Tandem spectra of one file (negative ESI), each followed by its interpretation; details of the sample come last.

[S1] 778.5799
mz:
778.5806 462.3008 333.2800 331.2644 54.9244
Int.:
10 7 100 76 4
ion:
[precursor] [C23H45NO6P-] [C22H37O2-] [C22H35O2-] -
Annotation?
Best ion formula, uncertain: C45H81NO7P-.

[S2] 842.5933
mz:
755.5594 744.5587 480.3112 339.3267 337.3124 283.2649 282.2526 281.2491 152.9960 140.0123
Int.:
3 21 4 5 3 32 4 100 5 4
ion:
- - - [C22H43O2-] - [C18H35O2-] - [C18H33O2-] [C3H6O5P-] -
Identity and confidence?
C46H85NO10P-; most likely C46H86NO10P as [M-H]-. No structure assigned. Class: Glycerophospholipids.

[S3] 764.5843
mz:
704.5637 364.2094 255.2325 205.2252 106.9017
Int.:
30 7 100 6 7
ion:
- - [C16H31O2-] - -
What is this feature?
Likely the lipid PC O-32:0 (C40H82NO7P, [M+HCOO]-).

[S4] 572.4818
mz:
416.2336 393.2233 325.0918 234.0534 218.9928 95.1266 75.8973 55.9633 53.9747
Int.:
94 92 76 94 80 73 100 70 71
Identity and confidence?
Best ion formula, uncertain: C34H67ClNO3-. Another ion of the same compound would help confirm this. Some main peaks are unassigned, so the spectrum may be mixed.

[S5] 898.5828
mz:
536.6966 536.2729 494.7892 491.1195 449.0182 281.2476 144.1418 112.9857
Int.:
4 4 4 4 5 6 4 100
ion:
- - - - - - - [C2H2NaO4-]
Annotation?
Best ion formula, uncertain: C46H86NNaO12P-. Another ion of the same compound would help confirm this.

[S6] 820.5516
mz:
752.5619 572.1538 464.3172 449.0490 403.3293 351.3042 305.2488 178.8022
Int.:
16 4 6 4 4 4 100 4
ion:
[C43H79NO7P- (CHNaO2 lost)] - - - - - [C20H33O2-] -
Identity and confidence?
Tentatively the lipid PE O-38:4 (C43H80NO7P, [M-H+HCOONa]-). Another ion of the same compound would help confirm this.

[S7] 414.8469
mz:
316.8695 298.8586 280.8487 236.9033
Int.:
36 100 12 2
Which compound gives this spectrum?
Likely inorganic or metal-containing ion.

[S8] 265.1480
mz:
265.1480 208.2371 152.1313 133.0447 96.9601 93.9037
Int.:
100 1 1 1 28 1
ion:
[precursor] - - - [HO4S-] -
Best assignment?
Best ion formula, uncertain: C12H25O4S-.
Ranked candidates for C12H26O4S [M-H]-: Dodecyl sulfate, CCCCCCCCCCCCOS(=O)(=O)O, p=0.30; none of these, p=0.70

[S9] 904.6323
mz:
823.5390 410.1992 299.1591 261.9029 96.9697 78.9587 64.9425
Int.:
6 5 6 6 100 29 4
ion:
- [C24H28NO5-] - - [H2O4P-] [O3P-] -
Annotation?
Best ion formula, uncertain: C48H91NO12P-.
Ranked candidates for C48H92NO12P [M-H]-: CCCCCCCCCCCCCC(=O)OC(CCCCCCCCCCC)CC(=O)NC(C=O)C(OC(=O)CCCCCCCCCCCCC)C(OP(=O)(O)O)C(O)CO, p=0.15; none of these, p=0.85

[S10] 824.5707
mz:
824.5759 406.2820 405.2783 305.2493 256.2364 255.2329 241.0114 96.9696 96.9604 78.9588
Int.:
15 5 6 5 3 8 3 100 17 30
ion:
[precursor] [C20H40NO7-] [C21H42O5P-] [C20H33O2-] - [C16H31O2-] - [H2O4P-] - [O3P-]
Identity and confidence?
C42H83NO12P-; most likely C42H84NO12P as [M-H]-. No structure assigned. Class: Sphingolipids.

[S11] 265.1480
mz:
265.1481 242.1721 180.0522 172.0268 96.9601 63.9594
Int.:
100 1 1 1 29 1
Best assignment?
Tentative formulas, best first: C12H25O4S- 0.15.

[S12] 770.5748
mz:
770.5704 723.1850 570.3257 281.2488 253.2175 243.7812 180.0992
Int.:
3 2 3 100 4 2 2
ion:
[precursor] - - [C18H33O2-] - - -
Annotation?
C43H81NO8P-; most likely C43H82NO8P as [M-H]-. No structure assigned. Class: Glycerophospholipids.
Ranked candidates for C43H82NO8P [M-H]-: CCCCCCC=CCCCCCCCCCC(=O)OC(COC=CCCCCCCCCCCCC)COP(=O)(O)OCCNC(=O)CCCCC, p=0.11; CCCCCCCCCCCC=CCCCCC(=O)OC(COC=CCCCCCCCCCCCC)COP(=O)(O)OCCNC(=O)CCCCC, p=0.08; CCCCCCCCC=CCCCCCCCC(=O)OC(COC=CCCCCCCCCCCCC)COP(=O)(O)OCCNC(=O)CCCCC, p=0.07; CCCCCCCCC=CCCCCCCCC(=O)OCC(COP(=O)(O)OCCN(C)C)OC(=O)CCCCCCCC=CCCCCCCCC, p=0.05; CCCCCCCCC=CCCCCCCCC(=O)OCC(COP(=O)(O)OCCNCC)OC(=O)CCCCCCCC=CCCCCCCCC, p=0.04; none of these, p=0.65

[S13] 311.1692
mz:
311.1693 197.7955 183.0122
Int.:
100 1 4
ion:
[precursor] - [C8H7O3S-]
Best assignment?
Best ion formula, uncertain: C17H27O3S-. A better scan would help confirm this.
Ranked candidates for C17H28O3S [M-H]-: C11-LAS, CCCCCCC(CCCC)c1ccc(S(=O)(=O)O)cc1, p=0.15; 4-undecan-3-ylbenzenesulfonic acid, CCCCCCCCC(CC)c1ccc(S(=O)(=O)O)cc1, p=0.06; 4-undecylbenzenesulfonic acid, CCCCCCCCCCCc1ccc(S(=O)(=O)O)cc1, p=0.03; none of these, p=0.76

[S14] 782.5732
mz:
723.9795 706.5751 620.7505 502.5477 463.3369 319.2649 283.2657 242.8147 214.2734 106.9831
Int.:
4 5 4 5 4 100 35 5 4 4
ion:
- - - - - [C21H35O2-] - - - -
What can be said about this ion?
Likely the lipid PC 36:3 (C44H82NO8P, [M-H]-).

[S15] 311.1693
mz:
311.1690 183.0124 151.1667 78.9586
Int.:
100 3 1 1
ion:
[precursor] [C8H7O3S-] - -
Annotation?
C17H27O3S-; most likely C17H28O3S as [M-H]-. No structure assigned.
Ranked candidates for C17H28O3S [M-H]-: C11-LAS, CCCCCCC(CCCC)c1ccc(S(=O)(=O)O)cc1, p=0.24; 4-undecan-3-ylbenzenesulfonic acid, CCCCCCCCC(CC)c1ccc(S(=O)(=O)O)cc1, p=0.09; 4-undecylbenzenesulfonic acid, CCCCCCCCCCCc1ccc(S(=O)(=O)O)cc1, p=0.05; none of these, p=0.62

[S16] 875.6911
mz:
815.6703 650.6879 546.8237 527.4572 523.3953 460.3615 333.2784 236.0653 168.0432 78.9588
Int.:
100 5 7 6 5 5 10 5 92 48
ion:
- - - - - - - - [C4H11NO4P-] [O3P-]
Best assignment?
Best ion formula, uncertain: C48H96N2O9P-. Class: Sphingolipids.

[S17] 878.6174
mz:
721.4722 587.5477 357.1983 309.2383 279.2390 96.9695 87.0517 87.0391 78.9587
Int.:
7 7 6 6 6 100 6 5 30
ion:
- - - - - [H2O4P-] - - [O3P-]
Identity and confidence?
Tentatively the lipid PI-Cer 40:1;O3 (C46H90NO12P, [M-H]-).

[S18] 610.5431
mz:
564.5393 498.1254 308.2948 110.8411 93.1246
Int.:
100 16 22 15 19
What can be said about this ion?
Ion formula C37H72NO5-; adduct and structure open.

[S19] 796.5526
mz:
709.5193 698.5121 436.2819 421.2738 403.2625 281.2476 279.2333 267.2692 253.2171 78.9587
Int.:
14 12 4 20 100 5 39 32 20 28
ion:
[C41H74O7P- (C3H5NO2 lost)] [C39H73NO7P- (C5H6O2 lost)] - - [C21H40O5P-] - [C18H31O2-] [C18H35O-] [C16H29O2-] [O3P-]
What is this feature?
Tentatively the lipid PS O-38:4 (C44H80NO9P, [M-H]-).

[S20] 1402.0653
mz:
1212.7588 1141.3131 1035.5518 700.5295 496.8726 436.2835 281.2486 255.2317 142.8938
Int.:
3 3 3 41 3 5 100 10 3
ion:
- - - - - [C21H43NO6P-] [C18H33O2-] - -
What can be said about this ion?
Best ion formula, uncertain: C78H151N2O14P2-. Another ion of the same compound would help confirm this.

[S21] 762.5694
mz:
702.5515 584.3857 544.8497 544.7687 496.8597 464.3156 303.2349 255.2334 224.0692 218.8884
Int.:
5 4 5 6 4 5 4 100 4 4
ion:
- - - - - [C23H47NO6P-] - [C16H31O2-] [C7H15NO5P-] -
Best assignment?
C41H81NO9P-; most likely C40H80NO7P as [M+HCOO]-. No structure assigned. Class: Glycerophospholipids.

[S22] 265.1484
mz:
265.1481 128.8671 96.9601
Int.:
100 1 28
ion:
[precursor] - [HO4S-]
What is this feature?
C12H25O4S-; most likely C12H26O4S as [M-H]-. No structure assigned. A better scan would help confirm this.
Ranked candidates for C12H26O4S [M-H]-: Dodecyl sulfate, CCCCCCCCCCCCOS(=O)(=O)O, p=0.27; dodecan-5-yl hydrogen sulfate, CCCCCCCC(CCCC)OS(=O)(=O)O, p=0.03; dodecan-4-yl hydrogen sulfate, CCCCCCCCC(CCC)OS(=O)(=O)O, p=0.03; none of these, p=0.67

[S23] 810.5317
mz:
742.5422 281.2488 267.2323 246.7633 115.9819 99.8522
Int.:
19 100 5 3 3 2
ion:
- [C18H33O2-] [C17H31O2-] - - -
Which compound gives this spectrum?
C44H77NO10P-; most likely C43H76NO8P as [M+HCOO]-. No structure assigned. Class: Glycerophospholipids.

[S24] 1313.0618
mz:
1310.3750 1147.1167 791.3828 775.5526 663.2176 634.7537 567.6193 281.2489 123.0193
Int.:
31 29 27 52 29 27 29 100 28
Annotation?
Best ion formula, uncertain: C83H143NO8P-. Some main peaks are unassigned, so the spectrum may be mixed.

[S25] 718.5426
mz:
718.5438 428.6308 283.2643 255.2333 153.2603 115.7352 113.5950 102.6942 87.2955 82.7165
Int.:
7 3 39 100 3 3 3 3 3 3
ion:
[precursor] - [C18H35O2-] [C16H31O2-] - - - - - -
Best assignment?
Lipid PE 34:0 (C39H78NO8P, [M-H]-); chains and positions are not fixed.

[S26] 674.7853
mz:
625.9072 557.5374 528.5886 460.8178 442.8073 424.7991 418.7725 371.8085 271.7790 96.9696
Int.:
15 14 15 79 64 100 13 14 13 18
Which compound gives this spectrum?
Likely inorganic or metal-containing ion.

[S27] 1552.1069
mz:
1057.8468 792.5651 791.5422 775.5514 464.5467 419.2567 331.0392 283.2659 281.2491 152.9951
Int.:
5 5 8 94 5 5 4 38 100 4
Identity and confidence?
Best ion formula, uncertain: C84H161O20P2-. Another ion of the same compound would help confirm this.

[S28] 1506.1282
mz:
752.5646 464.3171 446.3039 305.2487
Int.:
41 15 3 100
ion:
- [C30H42NO3-] - [C20H33O2-]
Identity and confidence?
Likely the lipid PE O-38:4 (C43H80NO7P, [2M-H]-). Another ion of the same compound would help confirm this.

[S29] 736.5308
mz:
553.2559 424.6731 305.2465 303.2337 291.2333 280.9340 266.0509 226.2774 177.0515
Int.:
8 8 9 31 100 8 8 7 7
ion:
- - - [C20H31O2-] [C19H31O2-] - - - -
What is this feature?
C42H75NO7P-; most likely C42H76NO7P as [M-H]-. No structure assigned.

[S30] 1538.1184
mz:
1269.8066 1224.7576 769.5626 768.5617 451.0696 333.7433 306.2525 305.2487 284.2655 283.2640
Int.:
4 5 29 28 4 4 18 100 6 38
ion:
[C67H119N2O16P2-] - - - - - - [C20H33O2-] - [C18H35O2-]
Which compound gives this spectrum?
Likely the lipid PE 38:3 (C43H80NO8P, [2M-H]-). Another ion of the same compound would help confirm this.

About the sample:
Sample origin: Homo sapiens
Instrument: Thermo Q Exactive Orbitrap
Study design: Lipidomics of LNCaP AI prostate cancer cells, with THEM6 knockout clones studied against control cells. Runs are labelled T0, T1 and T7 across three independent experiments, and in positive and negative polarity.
Extract: butanol-methanol (1:1)
Method: negative polarity, reversed-phase C18
Strain: LNCaP AI
Material: LNCaP AI cells
This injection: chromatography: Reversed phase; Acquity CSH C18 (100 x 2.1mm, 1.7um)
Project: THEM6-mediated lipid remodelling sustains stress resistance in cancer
